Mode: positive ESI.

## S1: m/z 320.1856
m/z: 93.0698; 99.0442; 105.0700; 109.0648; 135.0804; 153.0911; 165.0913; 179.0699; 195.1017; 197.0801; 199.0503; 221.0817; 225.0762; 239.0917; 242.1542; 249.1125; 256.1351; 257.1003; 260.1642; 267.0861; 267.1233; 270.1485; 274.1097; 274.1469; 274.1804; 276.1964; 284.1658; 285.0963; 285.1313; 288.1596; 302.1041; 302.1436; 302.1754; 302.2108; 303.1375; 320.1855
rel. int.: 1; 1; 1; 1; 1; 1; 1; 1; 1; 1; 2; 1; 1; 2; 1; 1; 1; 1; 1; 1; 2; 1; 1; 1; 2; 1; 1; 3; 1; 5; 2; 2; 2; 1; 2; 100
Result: Fragments with one fitting formula: 165.0913 C10H13O2+, 153.0911 C9H13O2+, 135.0804 C9H11O+, 109.0648 C7H9O+, 105.0700 C8H9+, 99.0442 C5H7O2+, 93.0698 C7H9+. Eluted at 3.8 min.

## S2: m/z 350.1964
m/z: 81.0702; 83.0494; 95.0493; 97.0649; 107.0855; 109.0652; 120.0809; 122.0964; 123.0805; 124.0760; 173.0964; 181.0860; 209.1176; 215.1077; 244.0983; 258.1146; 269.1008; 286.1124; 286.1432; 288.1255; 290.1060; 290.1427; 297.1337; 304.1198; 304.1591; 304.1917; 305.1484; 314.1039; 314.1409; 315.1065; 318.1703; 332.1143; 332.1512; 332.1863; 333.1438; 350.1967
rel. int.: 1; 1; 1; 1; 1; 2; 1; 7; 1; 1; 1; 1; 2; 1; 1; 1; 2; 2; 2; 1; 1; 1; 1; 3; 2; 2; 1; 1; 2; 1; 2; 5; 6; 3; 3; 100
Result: Fragments with one fitting formula: 124.0760 C7H10NO+, 123.0805 C8H11O+, 122.0964 C8H12N+, 120.0809 C8H10N+, 109.0652 C7H9O+, 107.0855 C8H11+, 97.0649 C6H9O+, 95.0493 C6H7O+, 83.0494 C5H7O+, 81.0702 C6H9+. Possible markers: 120.0809 (phenylalanine immonium). Eluted at 3.8 min.

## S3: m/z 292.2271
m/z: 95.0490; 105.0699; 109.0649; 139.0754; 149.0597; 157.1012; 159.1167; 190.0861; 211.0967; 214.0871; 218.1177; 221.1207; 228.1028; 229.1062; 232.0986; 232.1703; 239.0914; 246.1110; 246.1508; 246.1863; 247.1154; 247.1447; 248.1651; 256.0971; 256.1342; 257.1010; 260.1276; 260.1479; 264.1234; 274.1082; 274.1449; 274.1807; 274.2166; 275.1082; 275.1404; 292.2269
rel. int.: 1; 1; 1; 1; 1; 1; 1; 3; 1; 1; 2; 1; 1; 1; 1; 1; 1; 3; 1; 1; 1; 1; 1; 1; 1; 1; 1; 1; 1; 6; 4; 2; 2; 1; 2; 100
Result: Fragments with one fitting formula: 159.1167 C12H15+, 139.0754 C8H11O2+, 109.0649 C7H9O+, 105.0699 C8H9+, 95.0490 C6H7O+. Eluted at 3.8 min.

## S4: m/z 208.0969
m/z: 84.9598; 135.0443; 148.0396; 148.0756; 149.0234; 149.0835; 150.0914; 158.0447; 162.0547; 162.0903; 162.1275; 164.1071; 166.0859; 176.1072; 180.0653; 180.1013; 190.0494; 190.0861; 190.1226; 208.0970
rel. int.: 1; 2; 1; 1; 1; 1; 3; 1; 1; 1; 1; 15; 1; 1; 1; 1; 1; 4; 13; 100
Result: Fragments with one fitting formula: 164.1071 C10H14NO+, 150.0914 C9H12NO+. Eluted at 3.8 min.

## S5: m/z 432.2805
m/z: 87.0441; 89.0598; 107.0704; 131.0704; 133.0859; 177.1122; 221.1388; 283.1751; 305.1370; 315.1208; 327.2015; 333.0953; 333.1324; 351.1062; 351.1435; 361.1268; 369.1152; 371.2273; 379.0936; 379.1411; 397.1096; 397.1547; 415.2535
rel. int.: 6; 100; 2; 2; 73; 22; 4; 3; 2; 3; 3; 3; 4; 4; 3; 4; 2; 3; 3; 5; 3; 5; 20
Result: Fragments with one fitting formula: 133.0859 C6H13O3+, 89.0598 C4H9O2+, 87.0441 C4H7O2+. Possible markers: 133.0859 (polyethylene glycol unit), 89.0598 (polyethylene glycol unit). Eluted at 3.9 min.

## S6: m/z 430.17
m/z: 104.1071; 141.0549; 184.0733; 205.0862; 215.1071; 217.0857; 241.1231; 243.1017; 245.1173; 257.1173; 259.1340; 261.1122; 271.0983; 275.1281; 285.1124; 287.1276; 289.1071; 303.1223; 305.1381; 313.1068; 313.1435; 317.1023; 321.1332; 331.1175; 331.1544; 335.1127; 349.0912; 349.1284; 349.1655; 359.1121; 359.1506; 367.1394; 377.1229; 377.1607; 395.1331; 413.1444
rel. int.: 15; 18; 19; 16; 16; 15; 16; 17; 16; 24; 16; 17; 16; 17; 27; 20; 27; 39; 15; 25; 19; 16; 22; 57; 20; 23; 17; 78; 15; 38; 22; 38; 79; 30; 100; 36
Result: Fragments with one fitting formula: 141.0549 C7H9O3+, 104.1071 C5H14NO+. Eluted at 3.9 min.

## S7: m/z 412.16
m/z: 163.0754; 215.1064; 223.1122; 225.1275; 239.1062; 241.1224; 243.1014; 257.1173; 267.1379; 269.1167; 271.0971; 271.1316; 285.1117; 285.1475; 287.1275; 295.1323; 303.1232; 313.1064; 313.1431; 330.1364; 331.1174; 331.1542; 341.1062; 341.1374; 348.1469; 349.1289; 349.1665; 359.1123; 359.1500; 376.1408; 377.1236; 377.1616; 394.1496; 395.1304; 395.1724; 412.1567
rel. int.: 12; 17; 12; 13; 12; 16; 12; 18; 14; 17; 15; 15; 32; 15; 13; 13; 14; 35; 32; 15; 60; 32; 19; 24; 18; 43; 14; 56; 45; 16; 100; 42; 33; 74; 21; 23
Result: Unassigned. Eluted at 3.9 min.

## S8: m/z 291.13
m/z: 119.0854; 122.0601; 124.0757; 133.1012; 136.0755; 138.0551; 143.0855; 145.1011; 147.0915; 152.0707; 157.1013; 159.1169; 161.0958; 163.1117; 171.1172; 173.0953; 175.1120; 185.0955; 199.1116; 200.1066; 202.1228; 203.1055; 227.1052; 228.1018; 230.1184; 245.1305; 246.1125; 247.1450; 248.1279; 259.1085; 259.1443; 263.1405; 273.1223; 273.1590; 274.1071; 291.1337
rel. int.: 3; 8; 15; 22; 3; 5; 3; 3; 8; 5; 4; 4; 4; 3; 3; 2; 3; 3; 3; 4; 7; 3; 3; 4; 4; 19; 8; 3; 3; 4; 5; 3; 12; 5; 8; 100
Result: Fragments with one fitting formula: 163.1117 C11H15O+, 161.0958 C11H13O+, 152.0707 C8H10NO2+, 147.0915 C9H11N2+, 138.0551 C7H8NO2+, 136.0755 C8H10NO+, 133.1012 C10H13+, 124.0757 C7H10NO+, 122.0601 C7H8NO+, 119.0854 C9H11+. Possible markers: 136.0755 (tyrosine immonium). Eluted at 3.9 min.

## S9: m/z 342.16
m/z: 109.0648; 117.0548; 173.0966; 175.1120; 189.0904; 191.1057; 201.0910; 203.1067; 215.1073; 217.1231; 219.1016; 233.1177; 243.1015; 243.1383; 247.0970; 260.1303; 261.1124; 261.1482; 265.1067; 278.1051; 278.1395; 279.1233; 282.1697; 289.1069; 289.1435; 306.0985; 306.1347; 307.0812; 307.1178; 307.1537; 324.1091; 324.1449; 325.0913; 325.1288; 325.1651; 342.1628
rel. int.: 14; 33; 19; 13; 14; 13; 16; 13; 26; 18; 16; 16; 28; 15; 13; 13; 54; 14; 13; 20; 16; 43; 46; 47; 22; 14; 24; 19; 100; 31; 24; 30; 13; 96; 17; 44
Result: Probably not a sample metabolite as such: calcium adduct ion, CaC15H28NO5+. Eluted at 3.9 min.

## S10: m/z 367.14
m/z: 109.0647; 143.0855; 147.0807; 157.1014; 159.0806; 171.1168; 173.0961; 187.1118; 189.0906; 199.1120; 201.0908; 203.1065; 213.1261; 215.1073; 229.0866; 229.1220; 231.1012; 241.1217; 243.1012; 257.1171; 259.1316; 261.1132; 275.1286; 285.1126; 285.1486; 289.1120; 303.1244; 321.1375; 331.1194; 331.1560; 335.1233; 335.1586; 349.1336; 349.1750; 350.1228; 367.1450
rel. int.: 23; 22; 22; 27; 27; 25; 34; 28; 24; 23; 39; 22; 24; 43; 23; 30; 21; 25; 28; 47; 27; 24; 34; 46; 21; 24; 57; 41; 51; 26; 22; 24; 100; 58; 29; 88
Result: Fragments with one fitting formula: 171.1168 C13H15+, 157.1014 C12H13+, 143.0855 C11H11+, 109.0647 C7H9O+. Eluted at 3.9 min.

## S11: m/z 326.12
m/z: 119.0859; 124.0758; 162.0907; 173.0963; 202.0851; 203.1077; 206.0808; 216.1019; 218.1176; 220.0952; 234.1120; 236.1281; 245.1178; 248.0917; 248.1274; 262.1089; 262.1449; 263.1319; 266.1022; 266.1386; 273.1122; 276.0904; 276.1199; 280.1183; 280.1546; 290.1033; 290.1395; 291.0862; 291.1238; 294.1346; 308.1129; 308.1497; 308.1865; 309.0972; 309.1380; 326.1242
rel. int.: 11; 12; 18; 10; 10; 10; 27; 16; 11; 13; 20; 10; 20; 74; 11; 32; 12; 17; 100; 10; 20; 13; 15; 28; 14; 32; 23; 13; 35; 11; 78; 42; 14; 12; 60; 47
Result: Fragments with one fitting formula: 124.0758 C7H10NO+, 119.0859 C9H11+. Eluted at 3.9 min.

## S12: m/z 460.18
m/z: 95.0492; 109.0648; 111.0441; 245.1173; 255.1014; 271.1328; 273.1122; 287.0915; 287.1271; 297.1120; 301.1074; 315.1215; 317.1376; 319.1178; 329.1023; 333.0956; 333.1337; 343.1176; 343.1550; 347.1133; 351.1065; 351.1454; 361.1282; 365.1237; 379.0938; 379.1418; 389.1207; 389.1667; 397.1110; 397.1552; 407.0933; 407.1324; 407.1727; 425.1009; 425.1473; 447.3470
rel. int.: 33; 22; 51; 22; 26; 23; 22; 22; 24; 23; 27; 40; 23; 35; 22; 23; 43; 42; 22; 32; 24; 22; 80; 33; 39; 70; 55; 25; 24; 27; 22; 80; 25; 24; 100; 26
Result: Fragments with one fitting formula: 111.0441 C6H7O2+, 109.0648 C7H9O+, 95.0492 C6H7O+. Eluted at 3.9 min.

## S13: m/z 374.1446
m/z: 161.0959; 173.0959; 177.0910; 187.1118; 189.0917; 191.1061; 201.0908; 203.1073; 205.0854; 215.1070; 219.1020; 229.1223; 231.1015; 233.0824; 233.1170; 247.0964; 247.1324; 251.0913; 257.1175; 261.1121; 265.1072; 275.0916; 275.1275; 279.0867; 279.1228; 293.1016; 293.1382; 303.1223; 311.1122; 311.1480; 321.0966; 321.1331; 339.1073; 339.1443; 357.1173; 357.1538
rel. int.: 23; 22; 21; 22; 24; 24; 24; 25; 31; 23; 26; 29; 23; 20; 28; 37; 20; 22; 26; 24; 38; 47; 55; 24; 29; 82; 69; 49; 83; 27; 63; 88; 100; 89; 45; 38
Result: Unassigned. Eluted at 3.9 min.

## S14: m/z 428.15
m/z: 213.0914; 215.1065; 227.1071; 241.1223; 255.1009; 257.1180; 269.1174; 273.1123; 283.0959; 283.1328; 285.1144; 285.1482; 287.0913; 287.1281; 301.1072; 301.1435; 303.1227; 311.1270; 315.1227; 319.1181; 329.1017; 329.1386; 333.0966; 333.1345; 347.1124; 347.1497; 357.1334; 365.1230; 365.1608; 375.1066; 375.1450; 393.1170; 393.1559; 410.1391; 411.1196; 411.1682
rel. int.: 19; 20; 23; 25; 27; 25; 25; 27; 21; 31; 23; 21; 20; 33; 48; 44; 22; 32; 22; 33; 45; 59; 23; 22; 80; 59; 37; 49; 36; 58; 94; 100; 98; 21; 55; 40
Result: No confident match or formula. Eluted at 4.0 min.

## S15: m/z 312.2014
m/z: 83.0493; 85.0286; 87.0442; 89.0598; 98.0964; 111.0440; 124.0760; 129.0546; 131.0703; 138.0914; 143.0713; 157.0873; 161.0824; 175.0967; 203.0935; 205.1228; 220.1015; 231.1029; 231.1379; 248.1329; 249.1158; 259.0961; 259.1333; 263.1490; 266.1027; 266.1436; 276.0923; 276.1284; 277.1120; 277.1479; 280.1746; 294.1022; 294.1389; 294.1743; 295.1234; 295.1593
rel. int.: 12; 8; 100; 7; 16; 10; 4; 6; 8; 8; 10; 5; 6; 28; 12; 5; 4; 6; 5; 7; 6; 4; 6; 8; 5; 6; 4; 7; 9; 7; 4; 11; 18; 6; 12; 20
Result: Fragments with one fitting formula: 111.0440 C6H7O2+, 98.0964 C6H12N+, 89.0598 C4H9O2+, 87.0442 C4H7O2+, 85.0286 C4H5O2+, 83.0493 C5H7O+. Eluted at 4.0 min.

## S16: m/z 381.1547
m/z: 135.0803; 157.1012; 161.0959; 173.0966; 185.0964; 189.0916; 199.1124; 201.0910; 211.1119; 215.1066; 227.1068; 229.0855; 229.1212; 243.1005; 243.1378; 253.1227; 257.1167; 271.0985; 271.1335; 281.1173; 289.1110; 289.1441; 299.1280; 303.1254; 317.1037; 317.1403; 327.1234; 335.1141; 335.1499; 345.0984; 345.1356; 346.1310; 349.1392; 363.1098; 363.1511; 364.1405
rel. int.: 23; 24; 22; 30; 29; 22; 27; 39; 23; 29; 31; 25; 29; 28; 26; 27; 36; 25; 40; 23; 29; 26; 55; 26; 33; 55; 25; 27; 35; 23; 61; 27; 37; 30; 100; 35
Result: Fragments with one fitting formula: 157.1012 C12H13+, 135.0803 C9H11O+. Eluted at 4.0 min.

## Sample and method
Source given for the study: environmental samples
Acquired on: Q Exactive
Study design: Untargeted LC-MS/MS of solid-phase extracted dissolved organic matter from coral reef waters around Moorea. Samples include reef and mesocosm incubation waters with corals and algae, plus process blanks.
Extract: solid-phase extraction (PPL)
Setting: coral reef, Moorea
Material: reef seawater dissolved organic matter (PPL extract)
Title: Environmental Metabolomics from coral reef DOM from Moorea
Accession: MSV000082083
